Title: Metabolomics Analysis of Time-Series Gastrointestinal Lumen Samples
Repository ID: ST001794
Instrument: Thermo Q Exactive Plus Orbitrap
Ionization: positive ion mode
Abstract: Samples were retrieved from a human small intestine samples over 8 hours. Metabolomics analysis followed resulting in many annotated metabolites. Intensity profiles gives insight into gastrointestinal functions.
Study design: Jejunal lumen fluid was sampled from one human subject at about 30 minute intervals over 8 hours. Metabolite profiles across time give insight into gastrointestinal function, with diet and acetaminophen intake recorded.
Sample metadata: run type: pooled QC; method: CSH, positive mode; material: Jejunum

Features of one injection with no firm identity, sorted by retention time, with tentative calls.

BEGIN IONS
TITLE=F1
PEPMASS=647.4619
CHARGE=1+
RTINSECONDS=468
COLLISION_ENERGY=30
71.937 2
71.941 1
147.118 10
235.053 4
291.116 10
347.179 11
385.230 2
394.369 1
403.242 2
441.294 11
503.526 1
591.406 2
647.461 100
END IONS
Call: [M+H]+ of C42H63O3P; best candidate, uncertain: Irgafos 168, CC(C)(C)c1ccc(OP(Oc2ccc(C(C)(C)C)cc2C(C)(C)C)Oc2ccc(C(C)(C)C)cc2C(C)(C)C)c(C(C)(C)C)c1. Class: Benzene and substituted derivatives.
Assigned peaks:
647.461 C42H64O3P+ (precursor)
403.242 C24H36O3P+
347.179 C20H28O3P+
291.116 C16H20O3P+
235.053 C12H12O3P+
147.118 C11H15+
Candidates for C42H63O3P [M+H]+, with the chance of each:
0.62 Irgafos 168, CC(C)(C)c1ccc(OP(Oc2ccc(C(C)(C)C)cc2C(C)(C)C)Oc2ccc(C(C)(C)C)cc2C(C)(C)C)c(C(C)(C)C)c1
0.04 tris(3,5-ditert-butylphenyl) phosphite, CC(C)(C)c1cc(OP(Oc2cc(C(C)(C)C)cc(C(C)(C)C)c2)Oc2cc(C(C)(C)C)cc(C(C)(C)C)c2)cc(C(C)(C)C)c1
0.34 none of these

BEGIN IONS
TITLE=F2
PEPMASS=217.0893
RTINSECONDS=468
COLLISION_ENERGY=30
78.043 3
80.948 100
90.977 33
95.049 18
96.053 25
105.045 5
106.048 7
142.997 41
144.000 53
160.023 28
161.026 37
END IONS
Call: Losses from the precursor: C4H8 to 161.026. By mass alone: 95.049 C6H7O+. The spectrum may be mixed.

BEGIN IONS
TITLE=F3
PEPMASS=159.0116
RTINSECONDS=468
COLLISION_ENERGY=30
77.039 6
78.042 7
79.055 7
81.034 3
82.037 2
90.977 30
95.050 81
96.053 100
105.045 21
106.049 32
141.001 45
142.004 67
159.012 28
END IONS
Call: The ion is C6H7O3S+. Some main peaks are unassigned, so the spectrum may be mixed. The spectrum may be mixed.

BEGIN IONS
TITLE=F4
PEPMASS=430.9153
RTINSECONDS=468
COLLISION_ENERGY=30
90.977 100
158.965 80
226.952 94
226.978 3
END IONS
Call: Probably not a sample metabolite as such: salt cluster ion, C6H6O12Na7+.

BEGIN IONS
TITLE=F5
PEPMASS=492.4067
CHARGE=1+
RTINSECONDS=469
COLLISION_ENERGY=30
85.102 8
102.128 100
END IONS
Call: Ion formula probably C30H54NO4+.
Assigned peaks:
85.102 C6H13+

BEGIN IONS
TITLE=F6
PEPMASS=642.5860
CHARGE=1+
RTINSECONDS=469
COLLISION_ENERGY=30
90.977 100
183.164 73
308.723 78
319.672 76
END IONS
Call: Likely inorganic or metal-containing ion.

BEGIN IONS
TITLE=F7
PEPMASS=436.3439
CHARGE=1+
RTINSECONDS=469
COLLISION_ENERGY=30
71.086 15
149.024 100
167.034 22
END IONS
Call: Likely formula C26H42O4 ([M+NH4]+, ion C26H46NO4+). Class: Benzene and substituted derivatives.
Assigned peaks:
167.034 C8H7O4+
149.024 C8H5O3+
71.086 C5H11+
Candidates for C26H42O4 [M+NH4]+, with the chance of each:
0.11 Dinonyl phthalate, CCCCCCCCCOC(=O)c1ccccc1C(=O)OCCCCCCCCC
0.05 Octyl decyl phthalate, CCCCCCCCCCOC(=O)c1ccccc1C(=O)OCCCCCCCC
0.04 1-O-heptyl 2-O-undecyl benzene-1,2-dicarboxylate, CCCCCCCCCCCOC(=O)c1ccccc1C(=O)OCCCCCCC
0.03 bis(2-ethylheptyl) benzene-1,2-dicarboxylate, CCCCCC(CC)COC(=O)c1ccccc1C(=O)OCC(CC)CCCCC
0.77 none of these

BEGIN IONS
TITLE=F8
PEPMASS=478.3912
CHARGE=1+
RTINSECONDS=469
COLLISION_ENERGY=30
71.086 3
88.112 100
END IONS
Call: Ion formula probably C29H52NO4+.
Assigned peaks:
88.112 C5H14N+

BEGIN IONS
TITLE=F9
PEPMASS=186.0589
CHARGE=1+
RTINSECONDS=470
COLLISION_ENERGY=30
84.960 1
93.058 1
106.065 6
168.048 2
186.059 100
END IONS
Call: Ion formula probably C8H12NO2S+. This spectrum alone may not be enough to confirm it.
Assigned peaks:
186.059 C8H12NO2S+ (precursor)
168.048 C8H10NOS+
106.065 C7H8N+
93.058 C6H7N+•

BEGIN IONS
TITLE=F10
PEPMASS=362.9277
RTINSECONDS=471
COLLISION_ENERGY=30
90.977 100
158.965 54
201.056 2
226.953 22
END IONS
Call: Probably not a sample metabolite as such: salt cluster ion, C5H5O10Na6+.

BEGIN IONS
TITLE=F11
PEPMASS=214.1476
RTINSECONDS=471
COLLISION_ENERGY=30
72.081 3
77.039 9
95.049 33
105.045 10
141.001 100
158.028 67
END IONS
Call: Unknown. The spectrum may be mixed.

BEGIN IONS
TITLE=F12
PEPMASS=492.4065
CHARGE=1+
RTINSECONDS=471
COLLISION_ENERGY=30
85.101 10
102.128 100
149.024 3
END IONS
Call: Ion formula probably C30H54NO4+.
Assigned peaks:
85.101 C6H13+

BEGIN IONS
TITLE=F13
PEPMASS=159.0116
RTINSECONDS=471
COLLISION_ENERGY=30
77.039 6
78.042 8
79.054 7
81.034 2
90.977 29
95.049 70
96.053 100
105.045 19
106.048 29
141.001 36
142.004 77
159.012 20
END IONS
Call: The ion is C6H7O3S+. Some main peaks are unassigned, so the spectrum may be mixed. The spectrum may be mixed.

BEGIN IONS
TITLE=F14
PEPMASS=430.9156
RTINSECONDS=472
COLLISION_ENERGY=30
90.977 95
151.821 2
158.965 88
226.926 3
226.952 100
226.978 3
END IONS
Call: Probably not a sample metabolite as such: salt cluster ion, C6H6O12Na7+.

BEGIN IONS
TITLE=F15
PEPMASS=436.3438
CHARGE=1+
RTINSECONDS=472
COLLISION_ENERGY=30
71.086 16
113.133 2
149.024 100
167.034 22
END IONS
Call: Likely formula C26H42O4 ([M+NH4]+, ion C26H46NO4+). Class: Benzene and substituted derivatives.
Assigned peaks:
167.034 C8H7O4+
149.024 C8H5O3+
71.086 C5H11+
Candidates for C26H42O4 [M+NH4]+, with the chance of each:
0.11 Dinonyl phthalate, CCCCCCCCCOC(=O)c1ccccc1C(=O)OCCCCCCCCC
0.05 Octyl decyl phthalate, CCCCCCCCCCOC(=O)c1ccccc1C(=O)OCCCCCCCC
0.04 1-O-heptyl 2-O-undecyl benzene-1,2-dicarboxylate, CCCCCCCCCCCOC(=O)c1ccccc1C(=O)OCCCCCCC
0.03 bis(2-ethylheptyl) benzene-1,2-dicarboxylate, CCCCCC(CC)COC(=O)c1ccccc1C(=O)OCC(CC)CCCCC
0.77 none of these

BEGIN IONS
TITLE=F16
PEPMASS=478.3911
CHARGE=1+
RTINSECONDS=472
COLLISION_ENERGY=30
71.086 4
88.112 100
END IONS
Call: Ion formula probably C29H52NO4+.
Assigned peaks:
88.112 C5H14N+
